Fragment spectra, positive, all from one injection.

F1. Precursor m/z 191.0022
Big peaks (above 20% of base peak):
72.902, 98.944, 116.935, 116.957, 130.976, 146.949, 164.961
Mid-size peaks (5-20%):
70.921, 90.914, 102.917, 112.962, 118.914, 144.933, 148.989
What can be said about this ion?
Reads as inorganic or metal-containing ion. Elutes at 9.6 min.

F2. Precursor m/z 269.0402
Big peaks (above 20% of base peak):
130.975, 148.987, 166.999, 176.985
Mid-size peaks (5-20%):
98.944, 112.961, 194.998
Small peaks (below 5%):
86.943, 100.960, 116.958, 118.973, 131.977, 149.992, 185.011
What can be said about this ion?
Reads as inorganic or metal-containing ion. Elutes at 9.6 min.

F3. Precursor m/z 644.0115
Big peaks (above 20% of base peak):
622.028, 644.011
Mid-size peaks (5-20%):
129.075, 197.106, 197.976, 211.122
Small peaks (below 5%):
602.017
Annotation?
Reads as inorganic or metal-containing ion. A better scan would help confirm this. Elutes at 9.6 min.

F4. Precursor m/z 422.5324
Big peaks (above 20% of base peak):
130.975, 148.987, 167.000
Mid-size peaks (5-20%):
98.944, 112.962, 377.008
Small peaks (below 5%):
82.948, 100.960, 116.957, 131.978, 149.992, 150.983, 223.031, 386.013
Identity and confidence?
Reads as inorganic or metal-containing ion. Elutes at 9.6 min.

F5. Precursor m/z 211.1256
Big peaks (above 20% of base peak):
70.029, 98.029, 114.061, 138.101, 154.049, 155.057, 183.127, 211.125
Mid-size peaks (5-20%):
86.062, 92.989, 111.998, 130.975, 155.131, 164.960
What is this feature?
No confident match or formula. Elutes at 9.7 min.

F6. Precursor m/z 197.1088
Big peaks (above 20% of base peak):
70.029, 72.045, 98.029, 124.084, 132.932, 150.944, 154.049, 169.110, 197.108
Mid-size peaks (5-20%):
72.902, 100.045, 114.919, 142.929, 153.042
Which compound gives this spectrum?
Reads as inorganic or metal-containing ion. A better scan would help confirm this. Elutes at 9.8 min.

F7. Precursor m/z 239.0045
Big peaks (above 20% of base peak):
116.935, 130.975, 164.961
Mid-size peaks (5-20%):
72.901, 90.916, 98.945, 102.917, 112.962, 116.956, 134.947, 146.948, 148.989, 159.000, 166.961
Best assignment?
Reads as inorganic or metal-containing ion. Elutes at 9.9 min.

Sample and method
Study organism: Skin microbe isolates
Mass spectrometer: impact HD
Preparation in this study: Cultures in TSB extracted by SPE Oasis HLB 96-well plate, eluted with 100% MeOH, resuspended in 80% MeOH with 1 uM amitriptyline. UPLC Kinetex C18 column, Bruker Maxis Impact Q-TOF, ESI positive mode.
Setting: human skin isolate
Medium: TSB
Material: culture extract of skin isolate
Extract: SPE HLB, 100% MeOH elution
Study: Human Skin Microbiome Isolates
